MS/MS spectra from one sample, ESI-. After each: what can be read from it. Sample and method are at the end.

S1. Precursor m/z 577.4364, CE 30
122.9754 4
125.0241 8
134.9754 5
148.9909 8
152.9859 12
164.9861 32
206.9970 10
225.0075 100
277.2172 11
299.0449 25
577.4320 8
By mass alone: 125.0241 C6H5O3-. Formula candidates: C31H62ClN2O5-, score 0.29. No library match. The spectrum may be mixed. RT 420 s.

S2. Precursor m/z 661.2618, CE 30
152.9973 12
241.0115 8
255.2335 12 C16H31O2-
277.2151 19 C16H30NaO2-
315.0492 11
593.2737 100 C27H46O12P- loss of CHNaO2
Probably LPI 18:3, C27H47O12P, as [M-H+HCOONa]-. This ion alone may not settle the call. RT 423 s.

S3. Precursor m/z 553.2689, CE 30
125.0261 3
164.9860 6 C4H5O5S-
225.0081 17 C6H9O7S-
543.6233 2
553.2710 100 C25H45O11S- precursor
[M-H]- of C25H46O11S; a weak lead is SQMG(0:0/16:1(13Z)), CCC=CCCCCCCCCCCCC(=O)OC(CO)COC1OC(CS(=O)(=O)O)C(O)C(O)C1O or something close to it. Class: Glycerolipids. RT 412 s.

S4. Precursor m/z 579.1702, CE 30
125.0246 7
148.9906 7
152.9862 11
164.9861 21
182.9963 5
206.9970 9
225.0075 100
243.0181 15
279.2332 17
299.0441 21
Formula candidates: C31H31O9S-, score 0.73. If right, neutral C31H32O9S, [M-H]-. Assuming C31H31O9S-: fragments: 299.0441 C9H15O9S-, 243.0181 C6H11O8S-, 225.0075 C6H9O7S-, 206.9970 C6H7O6S-, 182.9963 C4H7O6S-, 164.9861 C4H5O5S-, 152.9862 C3H5O5S-, 148.9906 C4H5O4S-, 125.0246 C6H5O3-. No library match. The spectrum may be mixed. RT 433 s.

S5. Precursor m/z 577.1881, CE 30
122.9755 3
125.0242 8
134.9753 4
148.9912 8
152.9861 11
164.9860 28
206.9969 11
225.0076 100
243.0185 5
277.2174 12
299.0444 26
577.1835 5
By mass alone: 125.0242 C6H5O3-. Formula candidates: C27H33N2O10S-, score 0.17. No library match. The spectrum may be mixed. RT 413 s.

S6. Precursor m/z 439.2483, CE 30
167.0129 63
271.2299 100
Tentative composition C20H40O8P-. This ion alone may not settle the call. RT 439 s.

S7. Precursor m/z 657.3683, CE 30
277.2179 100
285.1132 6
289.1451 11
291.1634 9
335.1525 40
Formula candidates: C36H54N2O7P-, score 0.09. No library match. RT 439 s.

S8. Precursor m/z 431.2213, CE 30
152.9956 100 C3H6O5P-
171.0078 6
Probably LPA 18:3, C21H37O7P, as [M-H]-. A better scan would help confirm this. RT 418 s.

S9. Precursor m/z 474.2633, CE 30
152.9959 73 C3H6O5P-
171.0059 91 C3H8O6P-
400.2310 11
474.2636 100 C23H41NO7P- precursor
[M-H]- of C23H42NO7P; a weak lead is GP-NAE 18:3, CCC=CCC=CCC=CCCCCCCCC(=O)NCCOP(=O)(O)OCC(O)CO or something close to it. Class: Glycerophospholipids. RT 423 s.
Candidates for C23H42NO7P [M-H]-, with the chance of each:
GP-NAE 18:3, CCC=CCC=CCC=CCCCCCCCC(=O)NCCOP(=O)(O)OCC(O)CO (54%)
CCC=CCC=CCC=CCCCCCCCC(=O)C(CN)OP(=O)(O)OCC(O)CO (7%)
none of these (39%)

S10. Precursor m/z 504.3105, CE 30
168.0428 3
224.0702 8
279.2331 100 C18H31O2-
279.3395 3
Tentative composition C25H47NO7P-. Class: Glycerophospholipids. A better scan would help confirm this. RT 421 s.

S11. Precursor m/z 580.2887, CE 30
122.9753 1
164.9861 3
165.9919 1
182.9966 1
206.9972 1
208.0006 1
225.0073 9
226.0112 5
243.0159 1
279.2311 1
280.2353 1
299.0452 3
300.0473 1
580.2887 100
Tentatively the lipid SQMG 18:2 (C27H48O11S, [M-H]-). The selected precursor is its M+1 isotope peak. RT 431 s.

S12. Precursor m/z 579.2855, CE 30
125.0238 1 C6H5O3-
134.9744 1
148.9904 1 C4H5O4S-
152.9863 1 C3H5O5S-
164.9866 3 C4H5O5S-
206.9967 1 C6H7O6S-
225.0076 12 C6H9O7S-
243.0175 1 C6H11O8S-
279.2336 2 C18H31O2-
299.0446 3 C9H15O9S-
579.2856 100 C27H47O11S- precursor
Probably SQMG 18:2, C27H48O11S, as [M-H]-. RT 441 s.

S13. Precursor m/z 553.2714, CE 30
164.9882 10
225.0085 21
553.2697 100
Composition C25H45O11S-; not identified further. A better scan would help confirm this. RT 435 s.

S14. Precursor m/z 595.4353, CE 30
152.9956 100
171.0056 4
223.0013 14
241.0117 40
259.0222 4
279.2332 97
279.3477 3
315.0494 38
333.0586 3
Formula candidates: C31H64O8P-, score 0.92. If right, neutral C31H65O8P, [M-H]-. Assuming C31H64O8P-: fragment formulas: 279.2332 C18H31O2-, 152.9956 C3H6O5P-. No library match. The spectrum may be mixed. RT 435 s.

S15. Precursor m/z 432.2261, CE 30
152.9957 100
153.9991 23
Probably LPA 18:3, C21H37O7P, as [M-H]-. The selected precursor is its M+1 isotope peak. RT 426 s.

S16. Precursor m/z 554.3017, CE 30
164.9870 5
224.0695 6
279.2331 100 C18H31O2-
504.3100 15
Tentatively the lipid LPC 18:2 (C26H50NO7P, [M+Cl]-). RT 425 s.

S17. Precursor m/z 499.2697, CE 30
152.9954 100 C3H6O5P-
227.0345 10
271.2281 73 C16H31O3-
471.5487 5
[M-H]- of C22H45O10P; a weak lead is CCCCCCCCCCCCCCCC(=O)OCC(COP(=O)(O)OCC(O)CO)OO or something close to it. RT 422 s.

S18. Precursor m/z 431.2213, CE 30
152.9954 100 C3H6O5P-
171.0073 5
263.2005 5 C17H27O2-
Ion C21H36O7P-, likely [M-H]- of C21H37O7P; structure open. Class: Glycerophospholipids. RT 428 s.

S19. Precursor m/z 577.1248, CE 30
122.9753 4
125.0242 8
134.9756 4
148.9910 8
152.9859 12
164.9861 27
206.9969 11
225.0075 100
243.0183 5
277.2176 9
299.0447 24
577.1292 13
Formula candidates: C23H29O15S-, score 0.94. If right, neutral C23H30O15S, [M-H]-. Assuming C23H29O15S-: peaks explained: 299.0447 C9H15O9S-, 243.0183 C6H11O8S-, 225.0075 C6H9O7S-, 206.9969 C6H7O6S-, 164.9861 C4H5O5S-, 152.9859 C3H5O5S-, 148.9910 C4H5O4S-, 125.0242 C6H5O3-. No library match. The spectrum may be mixed. RT 413 s.

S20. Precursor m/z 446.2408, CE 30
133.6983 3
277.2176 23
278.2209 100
Composition C22H38O7P-; not identified further. The selected precursor is its M+1 isotope peak. RT 441 s.

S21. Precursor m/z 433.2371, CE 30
152.9955 100 C3H6O5P-
279.2314 5 C18H31O2-
Tentatively the lipid LPA 18:2 (C21H39O7P, [M-H]-). A better scan would help confirm this. RT 440 s.

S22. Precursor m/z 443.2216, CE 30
185.0229 35
231.2100 47
275.2015 100 C18H27O2-
Ion C22H36O7P-, likely [M-H]- of C22H37O7P; structure open. Class: Glycerophospholipids. A better scan would help confirm this. RT 420 s.
Candidates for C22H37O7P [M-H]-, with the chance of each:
CCC=CCC=CCC=CCC=CCCCCC(=O)OCC(O)COP(=O)(O)OC (in silico) (11%)
CCC=CCC=CCC=CCC=CCCCCC(=O)OC(CO)COP(=O)(O)OC (in silico) (3%)
none of these (86%)

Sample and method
Sample origin: Ipomoea batatas
Acquired on: Shimadzu LCMS-9030
Material: leaves
Extract: 80% methanol
Strain: Blesbok
Method: reversed-phase C18, negative mode, Shimadzu LCMS-9030 qTOF
Sample: sample source: leaves Biological Replication; number: 4
Data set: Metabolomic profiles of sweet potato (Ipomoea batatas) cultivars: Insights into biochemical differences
